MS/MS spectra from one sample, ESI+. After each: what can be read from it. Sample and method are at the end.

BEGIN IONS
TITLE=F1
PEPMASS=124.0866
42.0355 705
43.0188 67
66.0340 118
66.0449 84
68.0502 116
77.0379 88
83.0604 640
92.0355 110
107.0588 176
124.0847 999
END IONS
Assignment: Fragments with one fitting formula: 83.0604 C4H7N2+, 77.0379 C6H5+, 68.0502 C4H6N+, 66.0340 C4H4N+.

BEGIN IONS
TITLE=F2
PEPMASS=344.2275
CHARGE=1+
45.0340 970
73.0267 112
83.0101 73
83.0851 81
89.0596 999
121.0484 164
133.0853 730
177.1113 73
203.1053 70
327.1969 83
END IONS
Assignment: Likely heptaethylene glycol, OCCOCCOCCOCCOCCOCCOCCO (C14H30O8, [M+NH4]+). Likely class: Organooxygen compounds.
Peak formulas, by exact mass: 45.0340 = C2H5O+; 83.0851 = C6H11+; 89.0596 = C4H9O2+ (*CCOCCO); 121.0484 = C4H9O4+; 133.0853 = C6H13O3+ (*CCOCCOCCO); 177.1113 = C8H17O4+ (*CCOCCOCCOCCO)
Candidates for C14H30O8 [M+NH4]+, with the chance of each: heptaethylene glycol, OCCOCCOCCOCCOCCOCCOCCO, p=0.88; none of these, p=0.12

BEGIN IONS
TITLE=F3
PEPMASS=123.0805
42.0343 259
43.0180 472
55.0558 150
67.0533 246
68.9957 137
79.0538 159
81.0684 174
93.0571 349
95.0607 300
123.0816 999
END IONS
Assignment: Ion formula C8H11O+; adduct and structure open.

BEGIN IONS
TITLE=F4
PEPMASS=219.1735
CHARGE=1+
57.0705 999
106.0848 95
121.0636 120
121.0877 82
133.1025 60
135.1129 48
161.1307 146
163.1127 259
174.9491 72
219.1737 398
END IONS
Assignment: Ion formula C15H23O+; adduct and structure open. This scan alone may not settle the call.
Peak formulas, by exact mass: 57.0705 = C4H9+; 121.0636 = C8H9O+ (loss of C7H14); 219.1737 = C15H23O+ precursor
Candidates for C15H22O [M+H]+, with the chance of each: C=C1C=C(C(C)(C)C)C(=O)C(C(C)(C)C)=C1, p=0.16; 3,5-Di-tert-butylbenzaldehyde, CC(C)(C)c1cc(C=O)cc(C(C)(C)C)c1, p=0.04; none of these, p=0.80

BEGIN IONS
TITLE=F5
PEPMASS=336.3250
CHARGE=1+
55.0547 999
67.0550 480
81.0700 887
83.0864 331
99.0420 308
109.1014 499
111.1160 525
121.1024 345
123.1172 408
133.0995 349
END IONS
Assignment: Tentative composition C22H42NO+.
Peak formulas, by exact mass: 55.0547 = C4H7+; 67.0550 = C5H7+; 81.0700 = C6H9+; 83.0864 = C6H11+; 109.1014 = C8H13+; 111.1160 = C8H15+; 123.1172 = C9H15+

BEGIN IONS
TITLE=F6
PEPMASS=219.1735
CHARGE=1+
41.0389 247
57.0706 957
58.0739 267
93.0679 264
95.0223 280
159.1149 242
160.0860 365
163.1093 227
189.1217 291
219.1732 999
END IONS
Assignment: Ion C15H23O+, likely [M+H]+ of C15H22O; structure open. Some main peaks are unassigned, so the spectrum may be mixed.

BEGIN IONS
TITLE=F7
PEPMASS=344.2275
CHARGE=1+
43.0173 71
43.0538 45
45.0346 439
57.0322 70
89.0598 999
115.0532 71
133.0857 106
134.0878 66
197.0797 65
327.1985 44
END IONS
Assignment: Fragments with one fitting formula: 89.0598 C4H9O2+, 43.0173 C2H3O+.

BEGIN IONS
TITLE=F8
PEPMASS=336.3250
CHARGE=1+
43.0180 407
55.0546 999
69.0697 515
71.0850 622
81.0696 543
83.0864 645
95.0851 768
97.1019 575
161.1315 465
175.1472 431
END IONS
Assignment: A weak lead: FA 22:2 amide, C22H41NO, [M+H]+.
Peak formulas, by exact mass: 43.0180 = C2H3O+; 55.0546 = C4H7+; 69.0697 = C5H9+; 71.0850 = C5H11+; 81.0696 = C6H9+; 83.0864 = C6H11+; 95.0851 = C7H11+; 97.1019 = C7H13+; 161.1315 = C12H17+; 175.1472 = C13H19+

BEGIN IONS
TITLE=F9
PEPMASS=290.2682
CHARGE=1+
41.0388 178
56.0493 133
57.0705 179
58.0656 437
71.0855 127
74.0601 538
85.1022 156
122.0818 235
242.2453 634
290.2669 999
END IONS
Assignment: Ion C16H36NO3+, likely [M+H]+ of C16H35NO3; structure open. Likely class: Organonitrogen compounds.
Peak formulas, by exact mass: 41.0388 = C3H5+; 56.0493 = C3H6N+; 57.0705 = C4H9+; 58.0656 = C3H8N+; 71.0855 = C5H11+; 74.0601 = C3H8NO+; 122.0818 = C4H12NO3+; 290.2669 = C16H36NO3+ precursor
Candidates for C16H35NO3 [M+H]+, with the chance of each: N,N-bis(2-hydroxyethyl)dodecan-1-amine oxide, CCCCCCCCCCCC[N+]([O-])(CCO)CCO, p=0.49; none of these, p=0.51

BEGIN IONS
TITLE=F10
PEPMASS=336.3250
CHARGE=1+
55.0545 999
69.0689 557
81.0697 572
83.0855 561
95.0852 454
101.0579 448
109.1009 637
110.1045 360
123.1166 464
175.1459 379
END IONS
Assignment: Tentative composition C22H42NO+.
Peak formulas, by exact mass: 55.0545 = C4H7+; 69.0689 = C5H9+; 81.0697 = C6H9+; 83.0855 = C6H11+; 95.0852 = C7H11+; 109.1009 = C8H13+; 123.1166 = C9H15+

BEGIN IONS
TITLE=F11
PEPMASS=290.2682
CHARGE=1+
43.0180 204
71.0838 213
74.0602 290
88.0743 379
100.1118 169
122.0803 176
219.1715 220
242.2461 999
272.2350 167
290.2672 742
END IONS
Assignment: Ion C16H36NO3+, likely [M+H]+ of C16H35NO3; structure open.
Peak formulas, by exact mass: 43.0180 = C2H3O+; 74.0602 = C3H8NO+; 100.1118 = C6H14N+; 122.0803 = C4H12NO3+; 242.2461 = C15H32NO+ (loss of CH4O2); 290.2672 = C16H36NO3+ precursor

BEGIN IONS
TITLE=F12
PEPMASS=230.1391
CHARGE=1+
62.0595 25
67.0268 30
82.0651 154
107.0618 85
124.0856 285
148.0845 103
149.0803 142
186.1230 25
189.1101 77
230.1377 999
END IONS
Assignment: Fragments with one fitting formula: 82.0651 C5H8N+, 62.0595 C2H8NO+.

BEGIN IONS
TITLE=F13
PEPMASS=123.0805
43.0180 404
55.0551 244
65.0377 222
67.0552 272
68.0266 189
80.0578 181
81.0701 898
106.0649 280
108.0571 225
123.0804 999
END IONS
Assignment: Ion C8H11O+, likely [M+H]+ of C8H10O; structure open.
Peak formulas, by exact mass: 43.0180 = C2H3O+ (loss of C6H8); 55.0551 = C4H7+ (loss of C4H4O); 65.0377 = C5H5+ (loss of C3H6O); 67.0552 = C5H7+ (loss of C3H4O); 81.0701 = C6H9+ (loss of C2H2O); 108.0571 = C7H8O+•; 123.0804 = C8H11O+ precursor
Candidates for C8H10O [M+H]+, with the chance of each: bicyclo[4.2.0]oct-2-en-7-one, O=C1CC2C=CCCC12, p=0.14; 1-methylbicyclo[3.2.0]hept-2-en-6-one, CC12C=CCC1C(=O)C2, p=0.11; 6-methylhepta-3,4,5-trien-2-one, CC(=O)C=C=C=C(C)C, p=0.08; none of these, p=0.67

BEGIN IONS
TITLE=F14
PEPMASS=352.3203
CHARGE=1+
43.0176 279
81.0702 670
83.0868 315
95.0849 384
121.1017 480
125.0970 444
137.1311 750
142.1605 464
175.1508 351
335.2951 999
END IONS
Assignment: Ion formula C22H42NO2+; adduct and structure open.

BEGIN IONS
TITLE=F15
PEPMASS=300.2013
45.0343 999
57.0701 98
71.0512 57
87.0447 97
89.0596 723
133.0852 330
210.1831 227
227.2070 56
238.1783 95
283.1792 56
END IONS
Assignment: Likely Hexaethylene glycol, OCCOCCOCCOCCOCCOCCO (C12H26O7, [M+NH4]+).
Peak formulas, by exact mass: 45.0343 = C2H5O+; 57.0701 = C4H9+; 87.0447 = C4H7O2+; 89.0596 = C4H9O2+ (*CCOCCO); 133.0852 = C6H13O3+ (*CCOCCOCCO)
Candidates for C12H26O7 [M+NH4]+, with the chance of each: Hexaethylene glycol, OCCOCCOCCOCCOCCOCCO, p=0.88; none of these, p=0.12

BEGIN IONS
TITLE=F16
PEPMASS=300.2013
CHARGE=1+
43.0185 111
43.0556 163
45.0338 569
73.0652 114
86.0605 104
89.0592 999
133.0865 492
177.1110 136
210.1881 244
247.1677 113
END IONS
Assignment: Likely Hexaethylene glycol, OCCOCCOCCOCCOCCOCCO (C12H26O7, [M+NH4]+).
Peak formulas, by exact mass: 43.0185 = C2H3O+; 45.0338 = C2H5O+; 73.0652 = C4H9O+; 89.0592 = C4H9O2+ (*CCOCCO); 133.0865 = C6H13O3+ (*CCOCCOCCO)
Candidates for C12H26O7 [M+NH4]+, with the chance of each: Hexaethylene glycol, OCCOCCOCCOCCOCCOCCO, p=0.86; none of these, p=0.14

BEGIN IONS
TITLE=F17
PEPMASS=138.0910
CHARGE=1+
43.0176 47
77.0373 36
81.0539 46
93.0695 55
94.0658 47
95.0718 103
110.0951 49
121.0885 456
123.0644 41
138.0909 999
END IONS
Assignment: Ion C8H12NO+, likely [M+H]+ of C8H11NO; structure open.
Peak formulas, by exact mass: 43.0176 = C2H3O+ (loss of C6H9N); 77.0373 = C6H5+ (loss of C2H7NO); 93.0695 = C7H9+ (loss of CH3NO); 94.0658 = C6H8N+ (loss of C2H4O); 110.0951 = C7H12N+ (loss of CO); 121.0885 = C8H11N+•; 138.0909 = C8H12NO+ precursor
Candidates, with the chance of each: 2,4,6-Trimethylpyridine 1-oxide, Cc1cc(C)[n+]([O-])c(C)c1 as [M+H]+, p=0.25; 1-hydroxy-2,4,5-trimethylpyridin-1-ium, Cc1cc(C)[n+](O)cc1C as [M]+, p=0.13; 1-hydroxy-2,3,6-trimethylpyridin-1-ium, Cc1ccc(C)[n+](O)c1C as [M]+, p=0.09; 1-hydroxy-2,3,4-trimethylpyridin-1-ium, Cc1cc[n+](O)c(C)c1C as [M]+, p=0.07; 2,3,5-trimethyl-1-oxidopyridin-1-ium, Cc1cc(C)c(C)[n+]([O-])c1 as [M+H]+, p=0.04; none of these, p=0.42

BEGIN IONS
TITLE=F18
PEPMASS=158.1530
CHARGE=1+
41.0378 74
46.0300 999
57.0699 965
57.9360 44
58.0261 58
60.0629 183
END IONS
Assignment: Tentative composition C9H20NO+. This spectrum alone may not be enough to confirm it.

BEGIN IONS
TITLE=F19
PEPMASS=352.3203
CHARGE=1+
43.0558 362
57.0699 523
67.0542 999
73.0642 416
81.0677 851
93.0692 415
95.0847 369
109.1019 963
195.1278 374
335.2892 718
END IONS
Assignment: Tentative composition C22H42NO2+.

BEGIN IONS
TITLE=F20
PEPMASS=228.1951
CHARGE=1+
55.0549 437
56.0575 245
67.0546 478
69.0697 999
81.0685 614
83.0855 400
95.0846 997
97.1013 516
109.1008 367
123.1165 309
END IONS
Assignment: Ion C13H26NO2+, likely [M+H]+ of C13H25NO2; structure open. Likely class: Fatty Acyls.
Peak formulas, by exact mass: 55.0549 = C4H7+; 67.0546 = C5H7+; 69.0697 = C5H9+; 83.0855 = C6H11+; 95.0846 = C7H11+; 97.1013 = C7H13+; 109.1008 = C8H13+; 123.1165 = C9H15+
Candidates for C13H25NO2 [M+H]+, with the chance of each: 13-aminotridec-8-enoic acid, NCCCCC=CCCCCCCC(=O)O, p=0.13; none of these, p=0.87

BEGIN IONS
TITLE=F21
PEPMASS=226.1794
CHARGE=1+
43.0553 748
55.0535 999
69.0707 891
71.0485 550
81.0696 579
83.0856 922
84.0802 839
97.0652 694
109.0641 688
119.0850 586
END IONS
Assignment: Tentative composition C13H24NO2+.
Peak formulas, by exact mass: 55.0535 = C4H7+; 69.0707 = C5H9+; 71.0485 = C4H7O+; 81.0696 = C6H9+; 83.0856 = C6H11+; 84.0802 = C5H10N+; 97.0652 = C6H9O+; 109.0641 = C7H9O+; 119.0850 = C9H11+

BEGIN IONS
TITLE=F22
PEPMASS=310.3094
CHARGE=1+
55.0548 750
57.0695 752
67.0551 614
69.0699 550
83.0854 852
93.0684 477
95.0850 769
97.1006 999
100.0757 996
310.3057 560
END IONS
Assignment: Formula candidates: C20H40NO+ (score 0.90, explains 72%). If right, neutral C20H39NO, [M+H]+. Under C20H40NO+: fragments: 100.0757 C5H10NO+, 97.1006 C7H13+, 95.0850 C7H11+, 83.0854 C6H11+, 69.0699 C5H9+, 67.0551 C5H7+, 57.0695 C4H9+, 55.0548 C4H7+.

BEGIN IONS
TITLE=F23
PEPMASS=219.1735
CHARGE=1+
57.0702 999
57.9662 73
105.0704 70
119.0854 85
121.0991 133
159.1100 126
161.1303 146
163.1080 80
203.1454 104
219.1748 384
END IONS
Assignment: Ion formula C15H23O+; adduct and structure open. This scan alone may not settle the call.
Peak formulas, by exact mass: 57.0702 = C4H9+; 105.0704 = C8H9+; 119.0854 = C9H11+; 219.1748 = C15H23O+ precursor

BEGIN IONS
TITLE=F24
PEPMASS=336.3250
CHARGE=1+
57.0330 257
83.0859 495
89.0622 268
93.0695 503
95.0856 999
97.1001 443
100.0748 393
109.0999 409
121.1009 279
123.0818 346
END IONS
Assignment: Tentative composition C22H42NO+.
Peak formulas, by exact mass: 57.0330 = C3H5O+; 83.0859 = C6H11+; 93.0695 = C7H9+; 95.0856 = C7H11+; 97.1001 = C7H13+; 100.0748 = C5H10NO+; 109.0999 = C8H13+; 121.1009 = C9H13+

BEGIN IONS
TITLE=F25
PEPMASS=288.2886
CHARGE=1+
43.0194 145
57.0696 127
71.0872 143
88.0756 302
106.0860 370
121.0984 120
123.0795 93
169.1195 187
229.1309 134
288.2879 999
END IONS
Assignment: Ion formula C17H38NO2+; adduct and structure open.

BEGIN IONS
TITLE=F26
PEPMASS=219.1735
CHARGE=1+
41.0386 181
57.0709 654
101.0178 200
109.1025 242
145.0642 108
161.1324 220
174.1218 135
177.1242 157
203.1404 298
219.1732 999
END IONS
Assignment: Ion formula C15H23O+; adduct and structure open. This scan alone may not settle the call.

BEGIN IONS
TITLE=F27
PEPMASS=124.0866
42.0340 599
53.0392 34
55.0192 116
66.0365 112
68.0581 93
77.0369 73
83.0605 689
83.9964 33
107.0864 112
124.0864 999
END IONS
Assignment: Ion formula C6H10N3+; adduct and structure open. This scan alone may not settle the call.
Peak formulas, by exact mass: 42.0340 = C2H4N+ (loss of C4H6N2); 53.0392 = C4H5+ (loss of C2H5N3); 83.0605 = C4H7N2+ (loss of C2H3N); 124.0864 = C6H10N3+ precursor

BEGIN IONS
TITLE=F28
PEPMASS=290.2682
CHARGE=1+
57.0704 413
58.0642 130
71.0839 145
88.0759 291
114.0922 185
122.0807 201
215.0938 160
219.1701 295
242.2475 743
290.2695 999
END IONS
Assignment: Tentative composition C16H36NO3+.
Peak formulas, by exact mass: 57.0704 = C4H9+; 58.0642 = C3H8N+; 88.0759 = C4H10NO+; 114.0922 = C6H12NO+; 122.0807 = C4H12NO3+; 242.2475 = C15H32NO+ (loss of CH4O2); 290.2695 = C16H36NO3+ precursor
Candidates, with the chance of each: hydroxyhexadecanoate, CCCCCCCCCCCCCCC(O)C(=O)O as [M+NH4]+, p=0.10; N,N-bis(2-hydroxyethyl)dodecan-1-amine oxide, CCCCCCCCCCCC[N+]([O-])(CCO)CCO as [M+H]+, p=0.04; none of these, p=0.86

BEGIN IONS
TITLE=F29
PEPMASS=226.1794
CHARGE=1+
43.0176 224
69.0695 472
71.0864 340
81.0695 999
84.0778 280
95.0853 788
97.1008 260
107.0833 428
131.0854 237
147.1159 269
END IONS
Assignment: Ion C13H24NO2+, likely [M+H]+ of C13H23NO2; structure open.
Peak formulas, by exact mass: 43.0176 = C2H3O+; 69.0695 = C5H9+; 71.0864 = C5H11+; 81.0695 = C6H9+; 95.0853 = C7H11+; 97.1008 = C7H13+; 131.0854 = C10H11+ (loss of C3H13NO2); 147.1159 = C11H15+ (loss of C2H9NO2)

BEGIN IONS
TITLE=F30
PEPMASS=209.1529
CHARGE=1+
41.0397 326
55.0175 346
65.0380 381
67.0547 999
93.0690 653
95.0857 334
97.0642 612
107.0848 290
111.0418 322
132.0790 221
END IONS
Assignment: Ion C13H21O2+, likely [M+H]+ of C13H20O2; structure open.
Peak formulas, by exact mass: 55.0175 = C3H3O+; 65.0380 = C5H5+; 67.0547 = C5H7+; 93.0690 = C7H9+; 95.0857 = C7H11+; 97.0642 = C6H9O+; 107.0848 = C8H11+

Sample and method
Sample origin: Homo sapiens
MS platform: 6545 Q-TOF LC/MS
Title: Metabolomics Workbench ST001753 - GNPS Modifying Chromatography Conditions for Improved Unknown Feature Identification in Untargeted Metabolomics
